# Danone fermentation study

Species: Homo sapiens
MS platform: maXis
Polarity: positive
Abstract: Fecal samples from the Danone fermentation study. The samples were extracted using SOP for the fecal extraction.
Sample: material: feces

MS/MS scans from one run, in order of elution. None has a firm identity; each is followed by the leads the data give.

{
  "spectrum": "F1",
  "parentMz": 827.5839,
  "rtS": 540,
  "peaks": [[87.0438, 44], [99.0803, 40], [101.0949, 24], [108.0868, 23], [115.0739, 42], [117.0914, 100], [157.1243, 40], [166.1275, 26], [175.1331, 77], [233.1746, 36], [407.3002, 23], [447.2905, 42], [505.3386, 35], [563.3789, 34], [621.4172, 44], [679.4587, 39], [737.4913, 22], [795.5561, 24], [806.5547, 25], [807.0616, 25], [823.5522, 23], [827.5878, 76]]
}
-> Neutral losses: CH4O to 795.5561. By mass alone: 117.0914 C6H13O2+, 99.0803 C6H11O+, 87.0438 C4H7O2+.

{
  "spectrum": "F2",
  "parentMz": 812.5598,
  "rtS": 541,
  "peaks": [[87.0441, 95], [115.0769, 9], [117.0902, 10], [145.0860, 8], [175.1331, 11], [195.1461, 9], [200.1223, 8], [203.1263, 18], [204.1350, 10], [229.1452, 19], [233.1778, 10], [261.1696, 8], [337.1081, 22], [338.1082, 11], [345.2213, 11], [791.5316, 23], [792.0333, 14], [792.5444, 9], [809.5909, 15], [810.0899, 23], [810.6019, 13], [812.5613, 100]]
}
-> By mass alone: 145.0860 C7H13O3+, 87.0441 C4H7O2+.

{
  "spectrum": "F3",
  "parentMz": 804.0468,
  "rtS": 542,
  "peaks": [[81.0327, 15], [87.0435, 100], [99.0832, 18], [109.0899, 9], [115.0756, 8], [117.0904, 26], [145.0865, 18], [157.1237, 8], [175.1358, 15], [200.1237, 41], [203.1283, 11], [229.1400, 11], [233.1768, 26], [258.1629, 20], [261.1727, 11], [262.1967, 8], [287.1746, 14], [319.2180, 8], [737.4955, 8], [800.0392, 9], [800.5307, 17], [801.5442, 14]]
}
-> By mass alone: 115.0756 C6H11O2+, 87.0435 C4H7O2+.

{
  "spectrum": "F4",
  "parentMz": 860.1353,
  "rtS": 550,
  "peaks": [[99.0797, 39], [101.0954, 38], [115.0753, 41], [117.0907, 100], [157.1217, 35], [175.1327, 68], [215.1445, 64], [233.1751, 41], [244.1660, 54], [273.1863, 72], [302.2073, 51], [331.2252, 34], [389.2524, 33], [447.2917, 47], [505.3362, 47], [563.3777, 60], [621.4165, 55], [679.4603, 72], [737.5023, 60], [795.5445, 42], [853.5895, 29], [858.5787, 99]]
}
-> By mass alone: 117.0907 C6H13O2+, 115.0753 C6H11O2+.

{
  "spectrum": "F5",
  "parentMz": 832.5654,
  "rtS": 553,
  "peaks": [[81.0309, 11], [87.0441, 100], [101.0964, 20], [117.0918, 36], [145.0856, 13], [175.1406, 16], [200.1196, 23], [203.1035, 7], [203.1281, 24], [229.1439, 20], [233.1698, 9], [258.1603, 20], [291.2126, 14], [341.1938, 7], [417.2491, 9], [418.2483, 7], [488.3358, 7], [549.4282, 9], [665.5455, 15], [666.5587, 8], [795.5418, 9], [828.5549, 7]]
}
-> By mass alone: 145.0856 C7H13O3+, 101.0964 C6H13O+, 87.0441 C4H7O2+.

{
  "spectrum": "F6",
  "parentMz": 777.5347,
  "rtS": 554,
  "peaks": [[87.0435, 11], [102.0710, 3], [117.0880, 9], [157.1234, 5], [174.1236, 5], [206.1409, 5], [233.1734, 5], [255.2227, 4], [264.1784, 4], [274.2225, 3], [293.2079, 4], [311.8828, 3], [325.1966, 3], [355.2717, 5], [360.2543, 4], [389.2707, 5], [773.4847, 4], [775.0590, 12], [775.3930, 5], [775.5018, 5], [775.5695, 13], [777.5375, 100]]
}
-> By mass alone: 87.0435 C4H7O2+.

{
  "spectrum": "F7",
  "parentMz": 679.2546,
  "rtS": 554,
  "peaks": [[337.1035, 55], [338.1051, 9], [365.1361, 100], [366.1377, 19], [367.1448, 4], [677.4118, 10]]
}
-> Formula candidates: C31H44NaO15+ (score 0.08, explains 72%).

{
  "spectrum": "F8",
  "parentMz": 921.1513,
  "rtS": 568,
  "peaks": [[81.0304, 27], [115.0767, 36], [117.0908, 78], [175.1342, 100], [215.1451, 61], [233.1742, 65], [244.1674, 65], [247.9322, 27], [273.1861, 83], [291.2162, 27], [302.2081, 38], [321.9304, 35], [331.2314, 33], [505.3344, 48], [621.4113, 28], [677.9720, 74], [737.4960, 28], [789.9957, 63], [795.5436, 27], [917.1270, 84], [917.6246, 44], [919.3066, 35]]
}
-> By mass alone: 117.0908 C6H13O2+.
